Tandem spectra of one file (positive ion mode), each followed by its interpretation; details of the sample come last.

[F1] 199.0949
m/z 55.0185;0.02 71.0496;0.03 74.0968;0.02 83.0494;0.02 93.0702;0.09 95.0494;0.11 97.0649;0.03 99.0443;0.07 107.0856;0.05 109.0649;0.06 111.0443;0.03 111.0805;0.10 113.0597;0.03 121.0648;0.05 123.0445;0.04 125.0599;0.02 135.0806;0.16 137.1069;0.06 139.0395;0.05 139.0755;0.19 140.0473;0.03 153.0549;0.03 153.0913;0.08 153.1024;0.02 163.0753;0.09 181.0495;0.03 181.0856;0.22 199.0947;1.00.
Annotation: Mass differences fit H2O to 181.0856. Low-mass fragments fit 153.1024 C8H13N2O+, 153.0549 C8H9O3+, 139.0395 C7H7O3+, 135.0806 C9H11O+, 125.0599 C7H9O2+, 123.0445 C7H7O2+, 121.0648 C8H9O+, 113.0597 C6H9O2+, 111.0805 C7H11O+, 111.0443 C6H7O2+, 109.0649 C7H9O+, 107.0856 C8H11+, 99.0443 C5H7O2+, 97.0649 C6H9O+, 95.0494 C6H7O+, 93.0702 C7H9+, 83.0494 C5H7O+, 71.0496 C4H7O+. Eluted at 0.5 min.

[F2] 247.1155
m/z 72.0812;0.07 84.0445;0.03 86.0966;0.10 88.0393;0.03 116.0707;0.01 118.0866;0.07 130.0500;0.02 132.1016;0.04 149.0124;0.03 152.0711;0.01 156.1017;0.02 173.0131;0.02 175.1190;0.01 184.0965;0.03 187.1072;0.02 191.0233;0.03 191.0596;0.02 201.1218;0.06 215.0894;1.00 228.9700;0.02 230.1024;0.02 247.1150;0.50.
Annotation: Mass differences fit CH4O to 215.0894. Low-mass fragments fit 118.0866 C5H12NO2+, 86.0966 C5H12N+, 72.0812 C4H10N+. Eluted at 0.5 min.

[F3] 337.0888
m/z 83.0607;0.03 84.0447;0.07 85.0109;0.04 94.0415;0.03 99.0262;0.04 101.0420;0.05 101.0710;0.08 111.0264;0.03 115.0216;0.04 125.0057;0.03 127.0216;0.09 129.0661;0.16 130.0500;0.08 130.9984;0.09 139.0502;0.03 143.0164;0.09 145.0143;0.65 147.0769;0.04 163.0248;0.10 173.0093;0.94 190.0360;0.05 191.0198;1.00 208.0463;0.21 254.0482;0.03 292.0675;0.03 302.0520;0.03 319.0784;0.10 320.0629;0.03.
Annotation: Likely formula C12H20N2O5S2 ([M+H]+, ion C12H21N2O5S2+). Confidence 0.73. Eluted at 0.5 min.
Peaks:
  319.0784 = C12H19N2O4S2+ (H2O lost)
  208.0463 = C7H14NO2S2+
  191.0198 = C7H11O2S2+
  190.0360 = C7H12NOS2+
  173.0093 = C7H9OS2+
  163.0248 = C6H11OS2+
  147.0769 = C5H11N2O3+
  143.0164 = C6H7O2S+
  130.0500 = C5H8NO3+
  129.0661 = C5H9N2O2+
  127.0216 = C6H7OS+
  115.0216 = C5H7OS+
  101.0710 = C4H9N2O+
  101.0420 = C5H9S+
  85.0109 = C4H5S+
  84.0447 = C4H6NO+

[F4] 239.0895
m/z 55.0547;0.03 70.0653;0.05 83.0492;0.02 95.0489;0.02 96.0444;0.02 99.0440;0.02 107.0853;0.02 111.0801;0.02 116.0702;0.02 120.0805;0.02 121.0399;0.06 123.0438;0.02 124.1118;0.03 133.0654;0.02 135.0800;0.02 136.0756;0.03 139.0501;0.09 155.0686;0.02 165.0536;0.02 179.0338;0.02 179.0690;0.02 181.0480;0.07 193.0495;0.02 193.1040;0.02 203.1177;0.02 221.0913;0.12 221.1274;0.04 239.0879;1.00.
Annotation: Mass differences fit C2H4O2 to 179.0690. Low-mass fragments fit 136.0756 C8H10NO+, 120.0805 C8H10N+, 116.0702 C5H10NO2+, 107.0853 C8H11+, 99.0440 C5H7O2+, 96.0444 C5H6NO+, 95.0489 C6H7O+, 83.0492 C5H7O+, 70.0653 C4H8N+, 55.0547 C4H7+. Possible markers: 136.0756 (tyrosine immonium), 120.0805 (phenylalanine immonium), 70.0653 (proline immonium). Eluted at 0.6 min.

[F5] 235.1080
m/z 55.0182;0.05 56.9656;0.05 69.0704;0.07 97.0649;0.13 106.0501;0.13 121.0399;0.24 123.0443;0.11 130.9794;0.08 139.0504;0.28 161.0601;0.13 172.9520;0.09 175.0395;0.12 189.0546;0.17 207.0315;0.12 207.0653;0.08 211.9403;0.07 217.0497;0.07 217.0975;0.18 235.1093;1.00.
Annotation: Likely formula C12H14N2O3 ([M+H]+, ion C12H15N2O3+). Confidence 0.82. Eluted at 0.6 min.
Peaks:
  235.1093 = C12H15N2O3+ (precursor)
  217.0975 = C12H13N2O2+ (H2O lost)
  189.0546 = C11H9O3+ (CH6N2 lost)
  175.0395 = C10H7O3+ (C2H8N2 lost)
  161.0601 = C10H9O2+ (C2H6N2O lost)
  139.0504 = C6H7N2O2+ (C6H8O lost)
  123.0443 = C7H7O2+
  121.0399 = C6H5N2O+
  106.0501 = C3H8NO3+
  97.0649 = C6H9O+
  69.0704 = C5H9+
  55.0182 = C3H3O+
Chance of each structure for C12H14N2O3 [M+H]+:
  2-(cyclopentanecarbonylamino)pyridine-3-carboxylic acid, O=C(O)c1cccnc1NC(=O)C1CCCC1 (0.12)
  something else (0.88)

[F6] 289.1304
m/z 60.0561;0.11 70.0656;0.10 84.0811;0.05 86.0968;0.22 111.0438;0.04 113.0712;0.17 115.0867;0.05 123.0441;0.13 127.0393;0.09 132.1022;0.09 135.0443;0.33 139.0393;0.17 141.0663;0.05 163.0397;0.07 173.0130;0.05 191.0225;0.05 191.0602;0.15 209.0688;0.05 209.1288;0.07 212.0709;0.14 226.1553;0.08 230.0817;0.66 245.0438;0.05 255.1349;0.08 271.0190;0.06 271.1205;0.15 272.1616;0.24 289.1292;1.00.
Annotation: Best ion formula, uncertain: C14H17N4O3+. A better scan would help confirm this. Confidence 0.55. Eluted at 0.6 min.
Peaks:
  289.1292 = C14H17N4O3+ (precursor)
  230.0817 = C13H12NO3+ (CH5N3 lost)
  212.0709 = C13H10NO2+ (CH7N3O lost)
  191.0602 = C13H7N2+ (CH10N2O3 lost)
  163.0397 = C9H7O3+
  141.0663 = C6H9N2O2+
  139.0393 = C7H7O3+
  135.0443 = C8H7O2+
  127.0393 = C6H7O3+
  123.0441 = C7H7O2+
  115.0867 = C5H11N2O+
  113.0712 = C5H9N2O+
  111.0438 = C6H7O2+
  86.0968 = C5H12N+
  84.0811 = C5H10N+
  70.0656 = C4H8N+

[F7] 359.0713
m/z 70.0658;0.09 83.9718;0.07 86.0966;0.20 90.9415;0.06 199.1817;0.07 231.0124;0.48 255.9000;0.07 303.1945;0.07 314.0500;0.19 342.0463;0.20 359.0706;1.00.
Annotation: Best ion formula, uncertain: C12H20N2NaO5S2+. Another ion of the same compound would help confirm this. Confidence 0.72. Eluted at 0.6 min.
Peaks:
  359.0706 = C12H20N2NaO5S2+ (precursor)
  314.0500 = C11H17NNaO4S2+ (CH3NO lost)
  231.0124 = C7H12NaO3S2+
  86.0966 = C5H12N+
  70.0658 = C4H8N+

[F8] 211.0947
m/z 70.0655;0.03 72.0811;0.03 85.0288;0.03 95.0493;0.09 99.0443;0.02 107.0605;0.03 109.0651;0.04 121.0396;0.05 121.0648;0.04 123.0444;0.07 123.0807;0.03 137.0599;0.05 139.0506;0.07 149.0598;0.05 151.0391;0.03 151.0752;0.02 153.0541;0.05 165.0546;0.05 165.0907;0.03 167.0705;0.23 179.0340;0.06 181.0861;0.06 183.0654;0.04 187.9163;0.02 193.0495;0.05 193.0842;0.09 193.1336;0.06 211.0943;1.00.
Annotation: Mass differences fit H2O to 193.0842. Low-mass fragments fit 139.0506 C6H7N2O2+, 121.0648 C8H9O+, 107.0605 C6H7N2+, 99.0443 C5H7O2+, 95.0493 C6H7O+, 85.0288 C4H5O2+, 72.0811 C4H10N+, 70.0655 C4H8N+. Eluted at 0.6 min.

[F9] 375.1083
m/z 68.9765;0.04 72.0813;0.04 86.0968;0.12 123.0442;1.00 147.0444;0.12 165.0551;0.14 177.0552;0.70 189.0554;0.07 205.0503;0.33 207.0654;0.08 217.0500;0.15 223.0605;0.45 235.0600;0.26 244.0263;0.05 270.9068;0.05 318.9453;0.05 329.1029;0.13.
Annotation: Mass differences fit CH2O2 to 329.1029. Low-mass fragments fit 123.0442 C7H7O2+, 86.0968 C5H12N+. Eluted at 0.6 min.

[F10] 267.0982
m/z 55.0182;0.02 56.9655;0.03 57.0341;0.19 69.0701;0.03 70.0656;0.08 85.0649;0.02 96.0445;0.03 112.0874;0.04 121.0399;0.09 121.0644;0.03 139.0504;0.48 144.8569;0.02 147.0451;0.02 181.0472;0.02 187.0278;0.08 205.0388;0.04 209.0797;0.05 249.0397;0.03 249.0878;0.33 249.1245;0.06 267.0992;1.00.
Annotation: Best ion formula, uncertain: C12H15N2O5+. Confidence 0.55. Eluted at 0.6 min.
Peaks:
  267.0992 = C12H15N2O5+ (precursor)
  249.0878 = C12H13N2O4+ (H2O lost)
  147.0451 = C9H7O2+
  139.0504 = C6H7N2O2+
  121.0644 = C8H9O+
  121.0399 = C6H5N2O+
  96.0445 = C5H6NO+
  85.0649 = C5H9O+
  70.0656 = C4H8N+
  69.0701 = C5H9+
  57.0341 = C3H5O+
  55.0182 = C3H3O+

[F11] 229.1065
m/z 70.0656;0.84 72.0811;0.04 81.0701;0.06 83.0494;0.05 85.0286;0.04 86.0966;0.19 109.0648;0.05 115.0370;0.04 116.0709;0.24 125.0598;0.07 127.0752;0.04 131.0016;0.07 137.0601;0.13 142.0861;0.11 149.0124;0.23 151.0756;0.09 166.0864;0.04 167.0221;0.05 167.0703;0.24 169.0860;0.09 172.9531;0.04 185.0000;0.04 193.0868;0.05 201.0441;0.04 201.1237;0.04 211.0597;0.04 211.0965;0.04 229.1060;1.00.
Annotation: Mass differences fit C2H4O2 to 169.0860. Low-mass fragments fit 137.0601 C8H9O2+, 125.0598 C7H9O2+, 109.0648 C7H9O+, 86.0966 C5H12N+, 83.0494 C5H7O+, 81.0701 C6H9+, 70.0656 C4H8N+. Possible markers: 86.0966 (leucine or isoleucine immonium), 70.0656 (proline immonium). Eluted at 0.6 min.

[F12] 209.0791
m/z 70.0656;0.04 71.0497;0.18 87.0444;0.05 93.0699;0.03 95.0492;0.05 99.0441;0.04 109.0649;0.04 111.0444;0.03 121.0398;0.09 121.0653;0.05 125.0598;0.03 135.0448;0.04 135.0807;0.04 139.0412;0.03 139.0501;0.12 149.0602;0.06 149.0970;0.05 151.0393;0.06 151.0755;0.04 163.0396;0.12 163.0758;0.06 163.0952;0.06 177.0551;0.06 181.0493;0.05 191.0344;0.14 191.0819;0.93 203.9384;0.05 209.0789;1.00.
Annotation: Composition C9H14NaO4+; not identified further. Another ion of the same compound would help confirm this. Eluted at 0.6 min.

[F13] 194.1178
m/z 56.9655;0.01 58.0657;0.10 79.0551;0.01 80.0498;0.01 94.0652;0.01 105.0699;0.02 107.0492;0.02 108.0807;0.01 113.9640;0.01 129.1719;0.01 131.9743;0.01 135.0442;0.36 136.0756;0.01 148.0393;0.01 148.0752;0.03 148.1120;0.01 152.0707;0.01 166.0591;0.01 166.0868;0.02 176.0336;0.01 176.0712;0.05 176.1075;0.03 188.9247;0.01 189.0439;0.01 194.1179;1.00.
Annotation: Tentatively (4-carboxyphenyl)methyl-trimethylazanium, C[N+](C)(C)Cc1ccc(C(=O)O)cc1 or a related isomer (C11H16NO2, [M]+). Confidence 0.51. Eluted at 0.6 min.
Peaks:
  194.1179 = C11H16NO2+ (precursor)
  176.1075 = C11H14NO+ (H2O lost)
  166.0868 = C9H12NO2+ (C2H4 lost)
  148.0752 = C9H10NO+ (C2H6O lost)
  136.0756 = C8H10NO+ (C3H6O lost)
  135.0442 = C8H7O2+ (C3H9N lost)
  107.0492 = C7H7O+ (C4H9NO lost)
  105.0699 = C8H9+ (C3H7NO2 lost)
  58.0657 = C3H8N+
Chance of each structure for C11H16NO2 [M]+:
  (4-carboxyphenyl)methyl-trimethylazanium, C[N+](C)(C)Cc1ccc(C(=O)O)cc1 (0.49)
  (3-carboxyphenyl)methyl-trimethylazanium, C[N+](C)(C)Cc1cccc(C(=O)O)c1 (0.06)
  something else (0.45)

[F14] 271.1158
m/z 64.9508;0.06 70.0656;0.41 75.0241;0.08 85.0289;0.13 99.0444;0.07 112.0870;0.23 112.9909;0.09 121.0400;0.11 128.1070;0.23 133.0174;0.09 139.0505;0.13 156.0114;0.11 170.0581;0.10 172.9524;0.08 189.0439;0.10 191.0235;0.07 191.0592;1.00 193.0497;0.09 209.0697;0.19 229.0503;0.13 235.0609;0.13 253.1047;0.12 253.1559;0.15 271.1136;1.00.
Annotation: Mass differences fit H2O to 253.1047. Low-mass fragments fit 139.0505 C6H7N2O2+, 128.1070 C7H14NO+, 112.0870 C5H10N3+, 99.0444 C5H7O2+, 85.0289 C4H5O2+, 70.0656 C4H8N+. Possible markers: 70.0656 (proline immonium). Eluted at 0.6 min.

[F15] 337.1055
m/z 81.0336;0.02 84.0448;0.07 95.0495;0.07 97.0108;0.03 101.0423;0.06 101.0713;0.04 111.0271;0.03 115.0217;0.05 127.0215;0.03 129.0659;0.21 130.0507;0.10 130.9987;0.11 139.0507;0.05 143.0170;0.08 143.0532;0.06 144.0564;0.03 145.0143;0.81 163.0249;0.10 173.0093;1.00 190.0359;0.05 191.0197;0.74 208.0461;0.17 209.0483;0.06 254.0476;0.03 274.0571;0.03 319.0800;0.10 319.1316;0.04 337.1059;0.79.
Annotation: Low-mass fragments fit 139.0507 C6H7N2O2+, 129.0659 C5H9N2O2+, 95.0495 C6H7O+, 84.0448 C4H6NO+. Eluted at 0.6 min.

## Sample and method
Source: Homo sapiens
Mass spectrometer: Q Exactive
Method: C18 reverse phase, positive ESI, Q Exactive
Extract: ethanol-water (1:1)
Material: skin swab
Time: day 17
Clinical group: Staphylococcus aureus device infection
Treatment: bacteriophage therapy with antibiotics
Dataset: Bacteriophage
MassIVE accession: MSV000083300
